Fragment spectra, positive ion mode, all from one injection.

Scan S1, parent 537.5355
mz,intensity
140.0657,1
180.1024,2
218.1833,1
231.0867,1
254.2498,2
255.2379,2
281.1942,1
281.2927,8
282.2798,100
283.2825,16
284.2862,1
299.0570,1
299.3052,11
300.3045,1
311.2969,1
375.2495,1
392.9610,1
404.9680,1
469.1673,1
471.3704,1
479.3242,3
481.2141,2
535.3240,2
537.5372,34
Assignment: Likely formula C34H68N2O2 ([M+H]+, ion C34H69N2O2+). A better scan would help confirm this. Elutes at 10.5 min.
Structure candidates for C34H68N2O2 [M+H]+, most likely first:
  N-[2-(hexadecanoylamino)ethyl]hexadecanamide, CCCCCCCCCCCCCCCC(=O)NCCNC(=O)CCCCCCCCCCCCCCC (45%)
  other (55%)
Peaks:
  537.5372: C34H69N2O2+ precursor
  299.3052: C18H39N2O+
  282.2798: C18H36NO+

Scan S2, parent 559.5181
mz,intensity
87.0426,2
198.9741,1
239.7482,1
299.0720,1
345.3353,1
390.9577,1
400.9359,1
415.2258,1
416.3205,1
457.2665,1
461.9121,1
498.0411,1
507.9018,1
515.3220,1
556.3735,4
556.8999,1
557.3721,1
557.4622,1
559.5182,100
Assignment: Tentative composition C34H68N2NaO2+. This ion alone may not settle the call. Elutes at 10.5 min.

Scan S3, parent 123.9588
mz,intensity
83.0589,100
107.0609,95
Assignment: Likely inorganic or metal-containing ion. A better scan would help confirm this. Elutes at 10.2 min.

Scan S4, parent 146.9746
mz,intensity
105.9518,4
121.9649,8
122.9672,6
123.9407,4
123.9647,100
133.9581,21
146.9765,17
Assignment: Likely inorganic or metal-containing ion. Elutes at 10.2 min.

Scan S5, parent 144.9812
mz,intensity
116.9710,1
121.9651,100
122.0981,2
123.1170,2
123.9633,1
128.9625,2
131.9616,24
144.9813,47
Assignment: Likely inorganic or metal-containing ion. Elutes at 10.4 min.

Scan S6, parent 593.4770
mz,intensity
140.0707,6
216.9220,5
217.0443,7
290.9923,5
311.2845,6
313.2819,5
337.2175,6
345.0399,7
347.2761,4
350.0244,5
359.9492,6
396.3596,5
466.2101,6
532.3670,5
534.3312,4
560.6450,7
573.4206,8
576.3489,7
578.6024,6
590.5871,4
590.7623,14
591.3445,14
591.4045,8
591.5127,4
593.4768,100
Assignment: Tentative composition C36H65O6+. A better scan would help confirm this. Elutes at 10.3 min.

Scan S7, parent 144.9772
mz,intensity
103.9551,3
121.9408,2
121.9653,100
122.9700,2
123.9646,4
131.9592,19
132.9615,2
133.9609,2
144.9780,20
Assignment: Likely inorganic or metal-containing ion. Elutes at 10.3 min.

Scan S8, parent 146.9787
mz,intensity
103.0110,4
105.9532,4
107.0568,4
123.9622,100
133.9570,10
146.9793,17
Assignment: Likely inorganic or metal-containing ion. Elutes at 10.5 min.

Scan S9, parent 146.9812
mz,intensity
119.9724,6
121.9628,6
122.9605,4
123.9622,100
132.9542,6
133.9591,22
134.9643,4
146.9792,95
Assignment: Likely inorganic or metal-containing ion. Elutes at 10.4 min.

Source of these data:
Source: Homo sapiens
Acquired on: maXis impact HD
Method: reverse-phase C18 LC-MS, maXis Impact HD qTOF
Material: stool (fecal swab)
Extract: 90% ethanol-water
Data set: American Gut Phase 1 - Metabolomics
MassIVE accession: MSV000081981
